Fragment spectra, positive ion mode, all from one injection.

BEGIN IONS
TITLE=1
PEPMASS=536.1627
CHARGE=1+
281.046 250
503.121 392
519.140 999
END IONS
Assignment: Likely siloxane background ion. A better scan would help confirm this. Elutes at 16.2 min.

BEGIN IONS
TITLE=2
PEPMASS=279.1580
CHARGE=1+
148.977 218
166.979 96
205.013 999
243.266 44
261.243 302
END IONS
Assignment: Ion formula C16H23O4+; adduct and structure open. A better scan would help confirm this. Some main peaks are unassigned, so the spectrum may be mixed. Elutes at 16.4 min.

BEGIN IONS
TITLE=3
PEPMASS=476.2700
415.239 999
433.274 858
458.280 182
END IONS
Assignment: Ion formula C21H44NNaO7P+; adduct and structure open. A better scan would help confirm this. Some main peaks are unassigned, so the spectrum may be mixed. Elutes at 16.5 min.

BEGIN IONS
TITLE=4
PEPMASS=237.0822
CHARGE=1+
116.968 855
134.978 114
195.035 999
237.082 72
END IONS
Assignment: Likely calcium adduct ion: CaC8H21O3S+. Elutes at 16.8 min.

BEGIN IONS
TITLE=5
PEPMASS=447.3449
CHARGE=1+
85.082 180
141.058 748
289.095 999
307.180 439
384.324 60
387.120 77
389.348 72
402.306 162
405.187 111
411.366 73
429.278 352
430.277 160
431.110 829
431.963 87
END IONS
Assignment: Ion formula probably C28H47O4+. A better scan would help confirm this. Some main peaks are unassigned, so the spectrum may be mixed. Elutes at 16.8 min.

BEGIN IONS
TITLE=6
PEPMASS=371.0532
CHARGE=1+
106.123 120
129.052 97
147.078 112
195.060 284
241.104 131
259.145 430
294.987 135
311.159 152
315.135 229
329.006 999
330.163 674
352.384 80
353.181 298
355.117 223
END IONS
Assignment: Likely metal adduct ion. A better scan would help confirm this. Elutes at 16.9 min.

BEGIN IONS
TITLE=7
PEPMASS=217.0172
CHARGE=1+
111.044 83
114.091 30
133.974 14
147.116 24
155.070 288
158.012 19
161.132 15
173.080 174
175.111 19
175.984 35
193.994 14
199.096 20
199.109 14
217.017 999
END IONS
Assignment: By mass alone: 111.044 C6H7O2+. Elutes at 17.0 min.

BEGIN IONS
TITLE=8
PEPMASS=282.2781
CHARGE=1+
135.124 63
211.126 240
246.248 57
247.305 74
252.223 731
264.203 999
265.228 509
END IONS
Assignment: Ion formula probably C18H36NO+. Some main peaks are unassigned, so the spectrum may be mixed. Elutes at 17.1 min.

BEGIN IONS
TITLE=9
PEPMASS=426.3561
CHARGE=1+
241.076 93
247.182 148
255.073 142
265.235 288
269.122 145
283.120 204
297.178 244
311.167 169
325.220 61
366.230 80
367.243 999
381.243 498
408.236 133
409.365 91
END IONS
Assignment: Ion formula probably C25H48NO4+. A better scan would help confirm this. Some main peaks are unassigned, so the spectrum may be mixed. Elutes at 17.2 min.

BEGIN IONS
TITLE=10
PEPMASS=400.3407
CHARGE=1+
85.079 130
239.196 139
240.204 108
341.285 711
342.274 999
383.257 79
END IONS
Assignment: Ion formula probably C23H46NO4+. Elutes at 17.2 min.

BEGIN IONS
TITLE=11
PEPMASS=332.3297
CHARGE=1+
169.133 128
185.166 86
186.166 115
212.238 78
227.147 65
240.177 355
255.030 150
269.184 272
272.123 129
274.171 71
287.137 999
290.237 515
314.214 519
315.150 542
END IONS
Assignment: Ion formula probably C23H42N+. Some main peaks are unassigned, so the spectrum may be mixed. Elutes at 17.3 min.

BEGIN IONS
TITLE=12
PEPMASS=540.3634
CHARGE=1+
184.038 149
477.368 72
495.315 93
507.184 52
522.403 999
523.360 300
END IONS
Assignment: Ion formula C26H55NO8P+; adduct and structure open. A better scan would help confirm this. Some main peaks are unassigned, so the spectrum may be mixed. Elutes at 17.3 min.

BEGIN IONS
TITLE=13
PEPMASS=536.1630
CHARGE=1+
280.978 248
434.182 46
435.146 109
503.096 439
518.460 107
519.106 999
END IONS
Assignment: Likely siloxane background ion. A better scan would help confirm this. Elutes at 17.4 min.

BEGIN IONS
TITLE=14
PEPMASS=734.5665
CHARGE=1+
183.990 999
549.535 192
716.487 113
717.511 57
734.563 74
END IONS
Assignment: Ion formula C40H81NO8P+; adduct and structure open. A better scan would help confirm this. Elutes at 17.5 min.

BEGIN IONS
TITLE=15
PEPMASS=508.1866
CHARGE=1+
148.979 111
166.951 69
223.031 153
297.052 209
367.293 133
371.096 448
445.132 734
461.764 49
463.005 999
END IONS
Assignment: Likely siloxane background ion. A better scan would help confirm this. Elutes at 17.5 min.

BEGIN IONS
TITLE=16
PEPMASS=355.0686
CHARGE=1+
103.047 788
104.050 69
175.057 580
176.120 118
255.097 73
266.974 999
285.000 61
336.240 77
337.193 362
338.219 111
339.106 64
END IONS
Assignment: Likely siloxane background ion. A better scan would help confirm this. Elutes at 17.6 min.

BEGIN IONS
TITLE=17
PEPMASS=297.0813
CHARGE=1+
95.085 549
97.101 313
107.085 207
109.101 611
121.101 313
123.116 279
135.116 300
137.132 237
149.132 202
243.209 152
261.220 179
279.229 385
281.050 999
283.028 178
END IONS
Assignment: Likely siloxane background ion. A better scan would help confirm this. Elutes at 17.7 min.

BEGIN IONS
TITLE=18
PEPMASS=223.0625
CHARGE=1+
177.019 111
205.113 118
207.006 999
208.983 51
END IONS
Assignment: Likely iron adduct ion: FeC8H18NONa+. Elutes at 17.7 min.

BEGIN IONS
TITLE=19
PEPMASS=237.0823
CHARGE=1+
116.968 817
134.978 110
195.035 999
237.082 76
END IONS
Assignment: Likely calcium adduct ion: CaC8H21O3S+. Elutes at 17.8 min.

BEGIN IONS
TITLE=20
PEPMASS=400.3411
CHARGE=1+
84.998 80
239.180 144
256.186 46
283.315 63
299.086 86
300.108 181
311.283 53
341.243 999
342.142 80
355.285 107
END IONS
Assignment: Ion formula probably C23H46NO4+. A better scan would help confirm this. Some main peaks are unassigned, so the spectrum may be mixed. Elutes at 17.9 min.

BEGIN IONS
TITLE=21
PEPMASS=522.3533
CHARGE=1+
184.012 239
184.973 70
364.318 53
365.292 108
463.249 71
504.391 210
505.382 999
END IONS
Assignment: Ion formula probably C26H53NO7P+. Some main peaks are unassigned, so the spectrum may be mixed. Elutes at 18.0 min.

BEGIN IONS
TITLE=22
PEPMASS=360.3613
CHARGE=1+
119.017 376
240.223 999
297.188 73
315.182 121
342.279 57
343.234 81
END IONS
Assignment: Ion formula C25H46N+; adduct and structure open. A better scan would help confirm this. Some main peaks are unassigned, so the spectrum may be mixed. Elutes at 18.1 min.

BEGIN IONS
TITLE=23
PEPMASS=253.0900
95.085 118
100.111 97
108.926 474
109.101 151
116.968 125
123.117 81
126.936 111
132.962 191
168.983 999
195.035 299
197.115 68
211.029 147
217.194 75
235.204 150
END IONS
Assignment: By mass alone: 123.117 C9H15+, 109.101 C8H13+, 95.085 C7H11+. Elutes at 18.1 min.

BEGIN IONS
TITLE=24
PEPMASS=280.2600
95.085 98 C7H11+
109.101 102 C8H13+
114.091 57 C6H12NO+
121.101 54 C9H13+
123.117 75 C9H15+
128.107 52 C7H14NO+
149.132 61 C11H17+
151.148 53 C11H19+
161.132 53
165.163 59 C12H21+
179.179 61 C13H23+
245.225 474 C18H29+
263.236 730 C18H31O+
280.263 999 C18H34NO+ (precursor)
END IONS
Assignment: Ion formula probably C18H34NO+. Elutes at 18.2 min.

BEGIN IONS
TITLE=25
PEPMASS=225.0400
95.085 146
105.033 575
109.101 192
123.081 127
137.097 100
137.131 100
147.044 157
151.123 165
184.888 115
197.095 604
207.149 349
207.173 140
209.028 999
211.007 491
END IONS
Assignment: Unknown. Elutes at 18.2 min.

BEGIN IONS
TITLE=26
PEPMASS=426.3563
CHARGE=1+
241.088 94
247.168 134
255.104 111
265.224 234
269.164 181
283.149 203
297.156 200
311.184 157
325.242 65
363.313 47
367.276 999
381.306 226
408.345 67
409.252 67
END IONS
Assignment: Ion formula probably C25H48NO4+. Some main peaks are unassigned, so the spectrum may be mixed. Elutes at 18.3 min.

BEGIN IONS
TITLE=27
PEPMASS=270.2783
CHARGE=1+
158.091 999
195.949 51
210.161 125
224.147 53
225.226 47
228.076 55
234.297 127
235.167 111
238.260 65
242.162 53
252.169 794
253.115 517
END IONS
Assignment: Ion formula probably C17H36NO+. A better scan would help confirm this. Some main peaks are unassigned, so the spectrum may be mixed. Elutes at 18.4 min.

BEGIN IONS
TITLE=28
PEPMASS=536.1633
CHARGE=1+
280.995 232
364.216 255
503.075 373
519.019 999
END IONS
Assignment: Likely siloxane background ion. A better scan would help confirm this. Elutes at 18.5 min.

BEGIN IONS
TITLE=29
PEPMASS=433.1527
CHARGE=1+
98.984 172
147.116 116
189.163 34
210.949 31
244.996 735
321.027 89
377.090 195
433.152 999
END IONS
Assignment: Mass differences fit C4H8 to 377.090. By mass alone: 147.116 C11H15+. Elutes at 18.7 min.

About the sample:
Organism or sample type: Mus musculus
Mass spectrometer: LTQ Orbitrap Velos
Time: 4 days
Method: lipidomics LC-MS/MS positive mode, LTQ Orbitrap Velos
Material: lung
Study: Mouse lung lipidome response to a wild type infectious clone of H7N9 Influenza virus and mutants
